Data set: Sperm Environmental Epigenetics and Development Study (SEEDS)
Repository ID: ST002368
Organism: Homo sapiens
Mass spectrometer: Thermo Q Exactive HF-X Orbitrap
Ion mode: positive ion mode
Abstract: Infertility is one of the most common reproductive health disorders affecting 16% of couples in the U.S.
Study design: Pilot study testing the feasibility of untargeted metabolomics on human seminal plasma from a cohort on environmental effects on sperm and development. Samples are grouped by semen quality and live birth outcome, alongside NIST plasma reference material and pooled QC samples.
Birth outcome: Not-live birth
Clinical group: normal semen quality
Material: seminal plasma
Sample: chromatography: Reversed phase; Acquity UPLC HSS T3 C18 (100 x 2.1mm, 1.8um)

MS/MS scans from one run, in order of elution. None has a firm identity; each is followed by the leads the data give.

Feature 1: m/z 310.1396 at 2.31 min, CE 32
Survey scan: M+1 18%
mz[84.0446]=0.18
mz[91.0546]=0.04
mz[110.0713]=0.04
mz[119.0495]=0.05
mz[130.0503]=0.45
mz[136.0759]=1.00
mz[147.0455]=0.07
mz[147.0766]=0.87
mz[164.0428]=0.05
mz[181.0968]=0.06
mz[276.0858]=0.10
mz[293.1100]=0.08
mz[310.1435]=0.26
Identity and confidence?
[M+H]+ of C14H19N3O5; probably tyrosylglutamine, NC(=O)CCC(NC(=O)C(N)Cc1ccc(O)cc1)C(=O)O or a near isomer. Class: Carboxylic acids and derivatives. (p = 0.77).
Peak formulas, by exact mass: m/z 84.0446 C4H6NO+; m/z 91.0546 C7H7+; m/z 110.0713 C5H8N3+; m/z 119.0495 C8H7O+; m/z 130.0503 C5H8NO3+; m/z 136.0759 C8H10NO+; m/z 147.0766 C5H11N2O3+; m/z 181.0968 C9H13N2O2+; m/z 310.1435 precursor
Structure candidates for C14H19N3O5 [M+H]+, most likely first: 77% tyrosylglutamine, NC(=O)CCC(NC(=O)C(N)Cc1ccc(O)cc1)C(=O)O; 23% something else

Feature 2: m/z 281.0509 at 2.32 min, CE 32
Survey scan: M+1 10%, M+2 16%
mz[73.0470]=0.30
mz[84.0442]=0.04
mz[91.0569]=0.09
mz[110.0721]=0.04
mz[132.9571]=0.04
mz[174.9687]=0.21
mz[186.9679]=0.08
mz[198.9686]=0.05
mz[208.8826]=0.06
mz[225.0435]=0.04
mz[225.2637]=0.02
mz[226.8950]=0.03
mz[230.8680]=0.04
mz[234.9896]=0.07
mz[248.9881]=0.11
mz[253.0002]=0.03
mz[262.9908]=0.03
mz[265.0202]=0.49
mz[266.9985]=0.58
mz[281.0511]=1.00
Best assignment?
Likely siloxane background ion. (p = 0.95)

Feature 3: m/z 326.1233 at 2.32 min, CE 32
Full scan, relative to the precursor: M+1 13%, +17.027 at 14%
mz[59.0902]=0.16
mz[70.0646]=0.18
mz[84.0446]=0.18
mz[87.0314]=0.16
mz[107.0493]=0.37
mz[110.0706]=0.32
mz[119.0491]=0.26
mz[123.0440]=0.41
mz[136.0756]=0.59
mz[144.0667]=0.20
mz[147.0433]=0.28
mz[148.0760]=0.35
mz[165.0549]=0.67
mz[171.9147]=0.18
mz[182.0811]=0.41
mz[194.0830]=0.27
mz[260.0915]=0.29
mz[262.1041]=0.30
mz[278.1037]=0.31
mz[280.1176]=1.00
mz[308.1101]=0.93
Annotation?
Neutral losses: CH2O2 to 280.1176, C8H13NO5 to 123.0440. Low-mass fragments fit 136.0756 C8H10NO+, 123.0440 C7H7O2+, 107.0493 C7H7O+, 84.0446 C4H6NO+, 70.0646 C4H8N+. Possible markers: 136.0756 (tyrosine immonium), 84.0446 (glutamate or glutamine fragment), 70.0646 (proline immonium).

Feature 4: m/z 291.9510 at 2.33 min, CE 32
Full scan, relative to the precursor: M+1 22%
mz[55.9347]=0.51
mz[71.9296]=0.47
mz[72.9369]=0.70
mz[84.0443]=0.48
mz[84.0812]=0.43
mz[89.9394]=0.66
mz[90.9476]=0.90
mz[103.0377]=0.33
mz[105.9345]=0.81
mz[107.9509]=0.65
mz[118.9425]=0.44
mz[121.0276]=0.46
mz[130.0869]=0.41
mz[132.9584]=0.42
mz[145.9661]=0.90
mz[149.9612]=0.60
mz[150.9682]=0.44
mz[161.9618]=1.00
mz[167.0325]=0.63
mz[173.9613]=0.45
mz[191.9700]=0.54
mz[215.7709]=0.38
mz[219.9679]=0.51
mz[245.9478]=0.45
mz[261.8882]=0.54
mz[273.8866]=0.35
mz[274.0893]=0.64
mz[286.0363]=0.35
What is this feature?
Likely inorganic or metal-containing ion. (p = 0.80)

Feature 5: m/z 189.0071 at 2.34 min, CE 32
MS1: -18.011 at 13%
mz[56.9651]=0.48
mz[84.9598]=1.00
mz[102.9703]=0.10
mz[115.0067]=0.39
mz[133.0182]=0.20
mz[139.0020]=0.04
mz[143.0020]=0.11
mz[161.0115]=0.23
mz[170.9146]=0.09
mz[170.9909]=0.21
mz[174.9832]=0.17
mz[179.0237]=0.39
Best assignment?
Likely calcium adduct ion: CaC5H9O5+. (p = 0.90)

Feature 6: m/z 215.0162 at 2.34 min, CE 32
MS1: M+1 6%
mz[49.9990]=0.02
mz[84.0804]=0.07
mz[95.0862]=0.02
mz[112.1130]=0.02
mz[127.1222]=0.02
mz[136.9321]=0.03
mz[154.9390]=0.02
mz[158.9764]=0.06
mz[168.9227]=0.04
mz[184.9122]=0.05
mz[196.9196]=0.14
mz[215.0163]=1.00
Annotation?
Likely inorganic or metal-containing ion. A better scan would help confirm this. (p = 0.78)

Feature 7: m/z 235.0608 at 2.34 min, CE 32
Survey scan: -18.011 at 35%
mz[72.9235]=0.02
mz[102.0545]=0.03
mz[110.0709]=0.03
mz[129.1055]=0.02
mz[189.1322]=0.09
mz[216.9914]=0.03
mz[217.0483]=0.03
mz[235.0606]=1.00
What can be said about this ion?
Low-mass fragments fit 110.0709 C5H8N3+. Possible markers: 110.0709 (histidine immonium).

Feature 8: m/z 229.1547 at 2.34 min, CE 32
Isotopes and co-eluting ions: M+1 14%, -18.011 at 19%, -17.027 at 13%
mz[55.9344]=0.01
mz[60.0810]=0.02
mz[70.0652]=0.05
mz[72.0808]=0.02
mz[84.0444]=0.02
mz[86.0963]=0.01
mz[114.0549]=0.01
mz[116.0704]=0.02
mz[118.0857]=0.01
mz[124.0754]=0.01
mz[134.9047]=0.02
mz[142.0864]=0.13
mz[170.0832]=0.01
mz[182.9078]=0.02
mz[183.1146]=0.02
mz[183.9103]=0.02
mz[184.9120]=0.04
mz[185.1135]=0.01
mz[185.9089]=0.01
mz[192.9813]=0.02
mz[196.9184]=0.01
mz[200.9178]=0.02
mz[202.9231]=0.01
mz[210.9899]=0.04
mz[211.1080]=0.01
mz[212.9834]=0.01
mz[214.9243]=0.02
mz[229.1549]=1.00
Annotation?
Tentatively Tmap, CC(C(=O)N1CCCC1C(=O)[O-])[N+](C)(C)C (C11H21N2O3, [M]+). (p = 0.68).
Peak formulas, by exact mass: m/z 60.0810 C3H10N+; m/z 70.0652 C4H8N+; m/z 72.0808 C4H10N+; m/z 84.0444 C4H6NO+; m/z 86.0963 C5H12N+; m/z 114.0549 C5H8NO2+; m/z 116.0704 C5H10NO2+; m/z 118.0857 C5H12NO2+; m/z 124.0754 C7H10NO+; m/z 142.0864 C7H12NO2+ (loss of C4H9NO); m/z 229.1549 precursor
Structure candidates for C11H20N2O3 [M]+, most likely first: 68% Tmap, CC(C(=O)N1CCCC1C(=O)[O-])[N+](C)(C)C; 32% something else
